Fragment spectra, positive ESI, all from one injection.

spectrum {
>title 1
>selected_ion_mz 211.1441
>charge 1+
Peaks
211.1441   1.00 [precursor]
199.1992   0.06
183.1496   0.14 [C10H19N2O+ loss of CO]
145.9613   0.08
144.9611   0.23
116.9660   0.14
98.0603   0.20 [C5H8NO+ loss of C6H11NO]
86.0969   0.72 [C5H12N+ loss of C6H7NO2]
70.0659   0.60 [C4H8N+ loss of C7H11NO2]
}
[M+H]+ of C11H18N2O2; probably Cyclo(proline-leucine), CC(C)CC1NC(=O)C2CCCN2C1=O or a near isomer. Retention 119 s.
Chance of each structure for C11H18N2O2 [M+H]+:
- Cyclo(proline-leucine), CC(C)CC1NC(=O)C2CCCN2C1=O (0.40)
- not listed (0.60)

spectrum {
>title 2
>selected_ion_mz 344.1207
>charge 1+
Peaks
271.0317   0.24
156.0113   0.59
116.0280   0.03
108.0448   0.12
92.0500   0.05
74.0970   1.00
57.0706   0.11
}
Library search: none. Formula: undetermined. Small ions: 108.0448 C6H6NO+, 92.0500 C6H6N+. Retention 114 s.

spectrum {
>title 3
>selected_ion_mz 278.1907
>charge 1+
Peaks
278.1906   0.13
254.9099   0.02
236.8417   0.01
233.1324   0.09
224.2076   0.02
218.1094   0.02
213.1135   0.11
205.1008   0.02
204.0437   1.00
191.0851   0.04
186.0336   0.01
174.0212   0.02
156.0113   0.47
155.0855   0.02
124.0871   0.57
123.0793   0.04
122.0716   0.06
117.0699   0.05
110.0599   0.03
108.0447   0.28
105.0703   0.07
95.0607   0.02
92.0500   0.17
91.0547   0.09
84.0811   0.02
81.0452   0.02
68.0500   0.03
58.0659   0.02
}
Composition C20H24N+; not identified further. Much of the strong signal is not assigned to this ion. Retention 100 s.

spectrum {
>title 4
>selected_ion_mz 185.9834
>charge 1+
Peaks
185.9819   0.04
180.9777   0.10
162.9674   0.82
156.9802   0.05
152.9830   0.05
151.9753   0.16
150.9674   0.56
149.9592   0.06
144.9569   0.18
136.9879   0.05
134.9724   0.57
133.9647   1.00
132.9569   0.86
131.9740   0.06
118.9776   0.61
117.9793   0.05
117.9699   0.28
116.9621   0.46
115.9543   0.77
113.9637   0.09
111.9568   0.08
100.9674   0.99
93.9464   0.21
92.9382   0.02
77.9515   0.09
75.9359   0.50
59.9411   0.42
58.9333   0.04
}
Likely inorganic or metal-containing ion. Retention 14 s.

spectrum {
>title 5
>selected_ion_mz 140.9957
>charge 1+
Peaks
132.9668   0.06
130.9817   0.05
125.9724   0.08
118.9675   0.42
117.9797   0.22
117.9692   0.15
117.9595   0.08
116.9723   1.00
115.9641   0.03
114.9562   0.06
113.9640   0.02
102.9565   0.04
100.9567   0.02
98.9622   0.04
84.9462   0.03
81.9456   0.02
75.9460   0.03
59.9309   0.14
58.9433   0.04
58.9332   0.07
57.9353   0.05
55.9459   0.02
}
Likely inorganic or metal-containing ion. Retention 15 s.

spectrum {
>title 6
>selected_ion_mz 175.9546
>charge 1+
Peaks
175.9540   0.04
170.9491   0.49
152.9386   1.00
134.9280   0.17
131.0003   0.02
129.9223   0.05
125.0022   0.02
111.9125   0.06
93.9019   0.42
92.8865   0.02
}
Likely inorganic or metal-containing ion. Retention 17 s.

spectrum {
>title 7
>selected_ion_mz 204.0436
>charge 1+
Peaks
204.0436   1.00 [precursor]
122.0717   0.12 [C6H8N3+ loss of H2O3S]
95.0607   0.05 [C5H7N2+ loss of CH3NO3S]
81.0450   0.04 [C4H5N2+ loss of C2H5NO3S]
}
Ion C6H10N3O3S+, likely [M+H]+ of C6H9N3O3S; structure open. Retention 97 s.

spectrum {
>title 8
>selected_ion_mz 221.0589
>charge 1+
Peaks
221.0588   1.00 [precursor]
186.0900   0.67 [C10H10N4+•]
185.0823   0.20 [C10H9N4+ loss of HCl]
170.0705   0.02
169.0634   0.02
145.0262   0.01
118.8668   0.01
118.1427   0.01
111.0808   0.01
108.0685   0.07 [C6H8N2+•]
107.0607   0.01
91.0578   0.37
73.0474   0.14
61.0112   0.01
}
Ion C10H10ClN4+, likely [M+H]+ of C10H9ClN4; structure open. Retention 27 s.
Chance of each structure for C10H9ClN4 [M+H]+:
- Nc1ccc(Nc2nccc(Cl)n2)cc1 (in silico) (0.17)
- 4-N-(5-chloropyrimidin-2-yl)benzene-1,4-diamine, Nc1ccc(Nc2ncc(Cl)cn2)cc1 (0.12)
- not listed (0.71)

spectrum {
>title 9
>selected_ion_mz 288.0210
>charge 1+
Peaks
288.0202   0.10 [precursor]
159.0103   0.13 [C6H7O3S+ loss of C4H4ClN3]
158.0066   0.11
157.0148   1.00
156.0114   0.83 [C6H6NO2S+ loss of C4H5ClN2O]
133.0172   0.02
132.0137   0.05
121.0588   0.01
120.0557   0.01
111.0638   0.05
110.0602   0.06 [C6H8NO+ loss of C4H3ClN2O2S]
109.0481   0.51
108.0447   0.54 [C6H6NO+ loss of C4H5ClN2O2S]
96.0449   0.01
93.0532   0.27
92.0500   0.27 [C6H6N+ loss of C4H5ClN2O3S]
79.0184   0.01
78.0343   0.01
69.0534   0.05
68.0501   0.10 [C4H6N+]
66.0426   0.02
65.0392   0.03
}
Composition C10H11ClN3O3S+; not identified further. Retention 137 s.

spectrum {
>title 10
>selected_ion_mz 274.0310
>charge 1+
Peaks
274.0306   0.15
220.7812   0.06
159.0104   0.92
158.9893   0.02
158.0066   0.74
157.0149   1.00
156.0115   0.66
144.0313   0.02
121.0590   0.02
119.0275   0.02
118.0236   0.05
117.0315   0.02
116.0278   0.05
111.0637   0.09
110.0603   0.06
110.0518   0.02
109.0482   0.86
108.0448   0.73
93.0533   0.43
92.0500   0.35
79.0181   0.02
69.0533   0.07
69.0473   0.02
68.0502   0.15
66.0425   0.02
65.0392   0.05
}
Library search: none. Formula: undetermined. Small ions: 108.0448 C6H6NO+, 92.0500 C6H6N+. Retention 115 s.

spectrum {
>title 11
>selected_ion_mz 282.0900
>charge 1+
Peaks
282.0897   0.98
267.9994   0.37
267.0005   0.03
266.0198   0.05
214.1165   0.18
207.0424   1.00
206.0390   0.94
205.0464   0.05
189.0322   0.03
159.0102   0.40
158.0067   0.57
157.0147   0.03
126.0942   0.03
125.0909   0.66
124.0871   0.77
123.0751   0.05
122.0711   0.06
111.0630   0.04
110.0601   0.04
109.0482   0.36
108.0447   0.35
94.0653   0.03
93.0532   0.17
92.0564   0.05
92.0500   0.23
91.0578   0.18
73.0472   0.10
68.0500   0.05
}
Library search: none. Formula: undetermined. Small ions: 124.0871 C6H10N3+, 122.0711 C6H8N3+, 108.0447 C6H6NO+, 92.0500 C6H6N+. Retention 98 s.

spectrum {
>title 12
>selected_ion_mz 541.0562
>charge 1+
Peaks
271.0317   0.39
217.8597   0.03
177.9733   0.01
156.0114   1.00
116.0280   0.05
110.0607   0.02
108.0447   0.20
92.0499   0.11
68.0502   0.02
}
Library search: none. Formula: undetermined. Small ions: 108.0447 C6H6NO+, 92.0499 C6H6N+. Retention 114 s.

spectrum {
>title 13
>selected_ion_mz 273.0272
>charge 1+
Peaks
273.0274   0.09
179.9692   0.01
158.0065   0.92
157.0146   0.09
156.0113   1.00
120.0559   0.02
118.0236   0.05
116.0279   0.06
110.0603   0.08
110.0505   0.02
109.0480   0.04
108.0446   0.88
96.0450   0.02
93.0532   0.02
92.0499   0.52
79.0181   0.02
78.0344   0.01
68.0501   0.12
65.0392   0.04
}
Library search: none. Formula: undetermined. Small ions: 110.0603 C6H8NO+, 108.0446 C6H6NO+, 92.0499 C6H6N+. Retention 116 s.

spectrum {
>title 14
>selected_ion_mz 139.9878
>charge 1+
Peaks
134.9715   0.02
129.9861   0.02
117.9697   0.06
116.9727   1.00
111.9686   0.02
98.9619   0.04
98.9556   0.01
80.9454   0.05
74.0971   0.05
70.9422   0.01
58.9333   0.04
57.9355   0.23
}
Likely inorganic or metal-containing ion. Retention 16 s.

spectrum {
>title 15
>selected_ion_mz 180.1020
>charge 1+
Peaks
180.1019   1.00 [precursor]
174.9849   0.12
162.0916   0.08 [C10H12NO+ loss of H2O]
158.0577   0.01
152.1070   0.38 [C9H14NO+ loss of CO]
152.0706   0.03 [C8H10NO2+ loss of C2H4]
140.1086   0.01
137.9868   0.09
136.1120   0.01
134.0968   0.03 [C9H12N+ loss of CH2O2]
124.0759   0.03 [C7H10NO+ loss of C3H4O]
115.1430   0.01
114.9712   0.06
108.0813   0.02 [C7H10N+ loss of C3H4O2]
108.0445   0.02 [C6H6NO+ loss of C4H8O]
91.0861   0.01
}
Ion C10H14NO2+, likely [M+H]+ of C10H13NO2; structure open. Retention 70 s.

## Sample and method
Mass spectrometer: Q Exactive HF
Method: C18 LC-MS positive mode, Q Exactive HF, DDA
Run type: pooled QC
Study: Botrytis-Bacillus - Interaction
Accession: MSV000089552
